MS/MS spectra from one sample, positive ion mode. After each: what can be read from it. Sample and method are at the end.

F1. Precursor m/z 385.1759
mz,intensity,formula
110.0721,11,
120.0805,14,C8H10N+
130.0642,5,C9H8N+
133.0569,6,
136.0747,5,C8H10NO+
156.0769,4,
165.1009,4,C9H13N2O+
167.1197,5,C9H15N2O+
173.1253,5,
174.0685,4,
176.0869,5,
178.1214,4,C11H16NO+
183.1491,7,C10H19N2O+
184.0776,6,C12H10NO+
185.0753,5,
185.1639,7,
192.0844,4,
194.0898,4,
197.1266,7,C10H17N2O2+
201.1213,6,C9H17N2O3+
205.1306,8,
209.1309,4,
211.1443,4,C11H19N2O2+
213.1599,6,
229.0997,8,
255.1117,18,C15H15N2O2+
258.1343,5,C12H20NO5+
259.1116,5,C19H15O+
280.1197,4,C14H18NO5+
281.0991,5,
285.0916,5,C20H13O2+
301.1193,7,
311.1089,5,
327.1102,4,
367.1648,14,C21H23N2O4+
385.1752,100,C21H25N2O5+ precursor
Annotation?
Ion formula probably C21H25N2O5+. Confidence 0.58. Elutes at 4.2 min.
Candidates for C21H24N2O5 [M+H]+, with the chance of each: COC(=O)C(Cc1ccccc1)NC(=O)C(Cc1ccc(O)cc1)NC(C)=O, p=10% | COC(=O)C(Cc1ccc(O)cc1)NC(=O)C(Cc1ccccc1)NC(C)=O, p=5% | something else, p=85%

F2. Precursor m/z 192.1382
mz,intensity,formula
77.0379,6,C6H5+
88.0507,5,
103.0542,20,C8H7+
104.0569,13,
105.0462,4,
105.0700,100,C8H9+
106.0745,18,
106.0983,4,
108.0797,6,C7H10N+
110.0710,6,
134.0608,6,C8H8NO+
149.0799,6,
Which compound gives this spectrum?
Ion formula probably C12H18NO+. Class: Benzene and substituted derivatives. Confidence 0.84. Elutes at 4.5 min.

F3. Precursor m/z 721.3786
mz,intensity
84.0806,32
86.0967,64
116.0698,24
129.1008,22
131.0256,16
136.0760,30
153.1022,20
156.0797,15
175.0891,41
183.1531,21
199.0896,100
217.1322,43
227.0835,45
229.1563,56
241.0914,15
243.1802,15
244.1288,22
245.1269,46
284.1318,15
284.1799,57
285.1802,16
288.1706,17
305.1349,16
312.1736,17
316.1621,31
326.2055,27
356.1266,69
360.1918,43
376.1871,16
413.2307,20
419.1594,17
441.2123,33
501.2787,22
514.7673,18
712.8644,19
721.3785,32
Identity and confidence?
Low-mass fragments fit 116.0698 C5H10NO2+, 86.0967 C5H12N+, 84.0806 C5H10N+. Often a marker: 86.0967 (leucine or isoleucine immonium), 84.0806 (lysine or pipecolate immonium); isomers are possible. No confident formula. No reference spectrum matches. Elutes at 4.3 min.

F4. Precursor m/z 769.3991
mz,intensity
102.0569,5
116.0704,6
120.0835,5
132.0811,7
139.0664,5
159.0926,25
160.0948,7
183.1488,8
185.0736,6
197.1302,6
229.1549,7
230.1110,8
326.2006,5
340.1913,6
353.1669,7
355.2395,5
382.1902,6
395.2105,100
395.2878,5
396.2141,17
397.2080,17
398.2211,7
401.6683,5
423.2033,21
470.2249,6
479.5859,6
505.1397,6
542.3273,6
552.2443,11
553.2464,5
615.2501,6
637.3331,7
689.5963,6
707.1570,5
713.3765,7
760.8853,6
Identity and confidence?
Low-mass fragments fit 116.0704 C5H10NO2+, 102.0569 C4H8NO2+. No confident formula. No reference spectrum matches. Elutes at 4.7 min.

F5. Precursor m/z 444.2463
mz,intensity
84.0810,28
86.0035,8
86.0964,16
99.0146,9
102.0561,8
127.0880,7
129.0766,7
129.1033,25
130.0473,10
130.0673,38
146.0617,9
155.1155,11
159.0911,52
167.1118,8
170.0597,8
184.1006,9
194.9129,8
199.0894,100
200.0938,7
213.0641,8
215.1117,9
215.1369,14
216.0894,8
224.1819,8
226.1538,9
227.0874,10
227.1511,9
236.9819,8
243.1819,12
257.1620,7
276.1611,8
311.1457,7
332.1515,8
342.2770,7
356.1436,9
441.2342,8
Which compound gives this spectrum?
Low-mass fragments fit 102.0561 C4H8NO2+, 86.0964 C5H12N+, 84.0810 C5H10N+. Often a marker: 86.0964 (leucine or isoleucine immonium), 84.0810 (lysine or pipecolate immonium); isomers are possible. No confident formula. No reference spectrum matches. Elutes at 4.7 min.

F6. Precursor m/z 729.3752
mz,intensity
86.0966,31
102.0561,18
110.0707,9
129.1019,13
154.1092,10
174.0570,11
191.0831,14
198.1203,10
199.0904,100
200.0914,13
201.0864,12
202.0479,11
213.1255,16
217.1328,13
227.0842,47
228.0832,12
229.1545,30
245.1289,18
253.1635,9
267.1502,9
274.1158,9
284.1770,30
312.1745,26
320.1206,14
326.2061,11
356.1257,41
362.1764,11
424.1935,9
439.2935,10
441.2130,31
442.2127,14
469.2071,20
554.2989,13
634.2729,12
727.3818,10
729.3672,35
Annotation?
Low-mass fragments fit 102.0561 C4H8NO2+, 86.0966 C5H12N+. Often a marker: 86.0966 (leucine or isoleucine immonium); isomers are possible. No confident formula. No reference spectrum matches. Elutes at 4.3 min.

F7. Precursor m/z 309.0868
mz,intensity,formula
84.0819,6,
97.0768,4,
146.0645,4,
180.0813,6,C13H10N+
205.0751,9,C14H9N2+
206.0840,35,
207.0925,15,C14H11N2+
208.0857,5,
217.0773,5,C15H9N2+
233.0683,5,
234.0773,6,
235.0857,14,C15H11N2O+
245.0716,5,C16H9N2O+
263.0814,100,C16H11N2O2+
264.0816,23,
265.0831,4,
281.0907,6,C16H13N2O3+
285.1122,6,
309.0894,4,C17H13N2O4+ precursor
What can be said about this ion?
Likely Flazin, O=C(O)c1cc2c([nH]c3ccccc32)c(-c2ccc(CO)o2)n1 (C17H12N2O4, [M+H]+). Class: Harmala alkaloids. Confidence 0.78. Elutes at 4.3 min.
Candidates for C17H12N2O4 [M+H]+, with the chance of each: Flazin, O=C(O)c1cc2c([nH]c3ccccc32)c(-c2ccc(CO)o2)n1, p=78% | something else, p=22%

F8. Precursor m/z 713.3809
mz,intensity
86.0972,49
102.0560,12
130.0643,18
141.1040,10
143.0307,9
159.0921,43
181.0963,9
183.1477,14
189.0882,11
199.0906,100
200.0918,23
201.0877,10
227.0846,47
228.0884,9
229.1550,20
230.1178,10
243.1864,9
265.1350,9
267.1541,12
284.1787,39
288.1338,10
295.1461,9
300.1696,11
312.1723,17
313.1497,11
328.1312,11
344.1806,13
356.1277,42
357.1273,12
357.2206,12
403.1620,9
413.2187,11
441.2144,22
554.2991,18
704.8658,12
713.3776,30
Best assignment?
Low-mass fragments fit 141.1040 C7H13N2O+, 102.0560 C4H8NO2+, 86.0972 C5H12N+. Often a marker: 86.0972 (leucine or isoleucine immonium); isomers are possible. No confident formula. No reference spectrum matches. Elutes at 4.4 min.

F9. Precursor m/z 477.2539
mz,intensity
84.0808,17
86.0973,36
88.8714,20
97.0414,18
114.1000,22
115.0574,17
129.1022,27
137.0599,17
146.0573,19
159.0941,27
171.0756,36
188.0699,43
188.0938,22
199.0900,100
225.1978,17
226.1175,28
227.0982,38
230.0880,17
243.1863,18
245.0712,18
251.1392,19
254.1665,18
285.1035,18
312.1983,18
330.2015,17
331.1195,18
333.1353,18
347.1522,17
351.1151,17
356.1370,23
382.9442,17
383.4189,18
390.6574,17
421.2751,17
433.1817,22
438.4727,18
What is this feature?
Low-mass fragments fit 97.0414 C4H5N2O+, 86.0973 C5H12N+, 84.0808 C5H10N+. Often a marker: 86.0973 (leucine or isoleucine immonium), 84.0808 (lysine or pipecolate immonium); isomers are possible. No confident formula. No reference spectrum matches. Elutes at 4.7 min.

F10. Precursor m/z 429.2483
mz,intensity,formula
110.0720,37,C5H8N3+
116.0707,58,C5H10NO2+
120.0818,35,C8H10N+
130.0647,35,C9H8N+
139.0849,30,C7H11N2O+
157.0799,22,
158.0855,85,
171.0933,59,C11H11N2+
172.0993,23,
174.0599,28,
183.1497,21,C10H19N2O+
184.1152,22,
195.0918,21,C13H11N2+
199.0855,32,C12H11N2O+
203.0810,21,C11H11N2O2+
210.1280,32,C15H16N+
217.0909,20,C7H13N4O4+
227.1537,83,C15H19N2+
228.1583,24,
229.1520,46,
234.1384,26,
239.1167,28,
245.1205,25,
256.0369,21,
262.1557,20,C14H20N3O2+
281.0954,19,
284.1787,21,C17H22N3O+
286.1020,20,
298.1747,100,C14H24N3O4+
299.1760,27,
308.1903,26,
312.1703,25,C18H22N3O2+
313.1799,26,C20H25O3+
316.1650,65,C17H22N3O3+
317.1620,24,
326.1700,21,
Which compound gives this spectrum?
C23H33N4O4+; most likely C23H32N4O4 as [M+H]+. No structure assigned. A better scan would help confirm this. Confidence 0.77. Elutes at 4.2 min.

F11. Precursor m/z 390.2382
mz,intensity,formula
86.0949,4,C5H12N+
117.0577,4,
120.0809,24,C8H10N+
130.0650,8,C9H8N+
131.0758,4,
132.0809,50,C9H10N+
133.0838,6,
188.1429,100,C13H18N+
189.1468,11,
217.1686,7,C14H21N2+
231.1492,17,C14H19N2O+
232.1502,5,
245.1645,16,C15H21N2O+
273.1573,5,C16H21N2O2+
277.1540,27,C15H21N2O3+
278.1582,7,
Best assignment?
Ion formula probably C21H32N3O4+. Confidence 0.78. Elutes at 4.5 min.

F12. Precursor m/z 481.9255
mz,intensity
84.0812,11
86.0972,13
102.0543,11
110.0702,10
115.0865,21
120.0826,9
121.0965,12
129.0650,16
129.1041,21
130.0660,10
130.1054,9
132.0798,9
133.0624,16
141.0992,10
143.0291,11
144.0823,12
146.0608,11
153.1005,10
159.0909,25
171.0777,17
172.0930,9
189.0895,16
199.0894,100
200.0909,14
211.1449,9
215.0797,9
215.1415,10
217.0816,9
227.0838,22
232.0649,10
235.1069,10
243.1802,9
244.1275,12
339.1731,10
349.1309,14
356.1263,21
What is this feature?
Low-mass fragments fit 129.1041 C6H13N2O+, 115.0865 C5H11N2O+, 102.0543 C4H8NO2+, 86.0972 C5H12N+, 84.0812 C5H10N+. No confident formula. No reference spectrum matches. Elutes at 4.6 min.

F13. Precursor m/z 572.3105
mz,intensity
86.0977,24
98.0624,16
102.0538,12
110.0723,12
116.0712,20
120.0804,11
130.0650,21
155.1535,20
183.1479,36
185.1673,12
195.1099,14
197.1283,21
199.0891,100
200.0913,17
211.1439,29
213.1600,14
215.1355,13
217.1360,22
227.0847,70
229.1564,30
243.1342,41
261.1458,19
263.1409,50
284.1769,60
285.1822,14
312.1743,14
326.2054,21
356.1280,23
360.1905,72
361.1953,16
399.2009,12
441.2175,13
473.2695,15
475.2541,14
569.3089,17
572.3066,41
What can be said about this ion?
Low-mass fragments fit 155.1535 C9H19N2+, 116.0712 C5H10NO2+, 102.0538 C4H8NO2+, 86.0977 C5H12N+. Often a marker: 86.0977 (leucine or isoleucine immonium); isomers are possible. No confident formula. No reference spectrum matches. Elutes at 4.2 min.

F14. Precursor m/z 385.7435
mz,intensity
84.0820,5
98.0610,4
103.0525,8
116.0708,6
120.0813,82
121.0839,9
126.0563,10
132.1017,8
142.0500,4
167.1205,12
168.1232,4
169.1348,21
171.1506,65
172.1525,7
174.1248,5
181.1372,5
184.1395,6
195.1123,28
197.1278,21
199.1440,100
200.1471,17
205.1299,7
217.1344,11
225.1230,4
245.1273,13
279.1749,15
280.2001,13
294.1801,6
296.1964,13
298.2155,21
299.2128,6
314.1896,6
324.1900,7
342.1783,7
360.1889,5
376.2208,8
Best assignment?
Low-mass fragments fit 116.0708 C5H10NO2+, 84.0820 C5H10N+. No confident formula. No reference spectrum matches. Elutes at 4.3 min.

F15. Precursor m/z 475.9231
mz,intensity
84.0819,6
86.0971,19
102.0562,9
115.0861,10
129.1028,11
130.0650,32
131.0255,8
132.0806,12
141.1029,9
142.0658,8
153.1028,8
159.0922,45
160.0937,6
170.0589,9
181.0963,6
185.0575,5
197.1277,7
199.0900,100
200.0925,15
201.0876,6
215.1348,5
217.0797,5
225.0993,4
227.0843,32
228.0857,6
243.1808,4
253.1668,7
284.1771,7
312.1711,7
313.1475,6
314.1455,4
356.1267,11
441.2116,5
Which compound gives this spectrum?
Low-mass fragments fit 115.0861 C5H11N2O+, 102.0562 C4H8NO2+, 86.0971 C5H12N+, 84.0819 C5H10N+. Often a marker: 86.0971 (leucine or isoleucine immonium); isomers are possible. No confident formula. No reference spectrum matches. Elutes at 4.5 min.

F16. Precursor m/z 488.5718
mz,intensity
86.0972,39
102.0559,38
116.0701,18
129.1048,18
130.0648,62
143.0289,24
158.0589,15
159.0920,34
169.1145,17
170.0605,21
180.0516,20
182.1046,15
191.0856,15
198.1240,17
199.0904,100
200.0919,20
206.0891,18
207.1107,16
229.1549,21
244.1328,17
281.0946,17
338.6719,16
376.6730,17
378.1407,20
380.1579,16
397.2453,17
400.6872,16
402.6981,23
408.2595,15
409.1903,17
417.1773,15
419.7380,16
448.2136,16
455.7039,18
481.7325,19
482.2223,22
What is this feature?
Low-mass fragments fit 116.0701 C5H10NO2+, 102.0559 C4H8NO2+, 86.0972 C5H12N+. Often a marker: 86.0972 (leucine or isoleucine immonium); isomers are possible. No confident formula. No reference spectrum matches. Elutes at 4.4 min.

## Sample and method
Source given for the study: environmental samples
Acquired on: maXis
Preparation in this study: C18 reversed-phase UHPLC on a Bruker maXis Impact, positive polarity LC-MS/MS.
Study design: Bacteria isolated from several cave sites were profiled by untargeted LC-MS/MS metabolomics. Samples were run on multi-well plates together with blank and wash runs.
Setting: cave
Material: bacterial isolate
Study: Cave Bacteria Metabolic Profiling
Tags: Cave Bacteria
